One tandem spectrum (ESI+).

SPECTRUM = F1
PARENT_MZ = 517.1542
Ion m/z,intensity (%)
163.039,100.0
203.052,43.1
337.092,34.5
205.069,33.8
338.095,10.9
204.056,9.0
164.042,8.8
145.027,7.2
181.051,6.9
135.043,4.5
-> Neutral losses: C6H12O6 to 337.092. Candidate ion formulas, none certain: C21H26N4NaO10+ (score 0.10, explains 100%). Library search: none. RT = 1.6 min

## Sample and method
Source given for the study: food metagenome
MS platform: maXis
Preparation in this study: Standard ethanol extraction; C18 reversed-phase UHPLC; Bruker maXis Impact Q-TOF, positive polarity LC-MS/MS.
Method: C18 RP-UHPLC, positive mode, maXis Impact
Material: barlett pear
Treatment: raw
Extract: ethanol
Study: GFOP - Food - Plate12 fruit vegetable
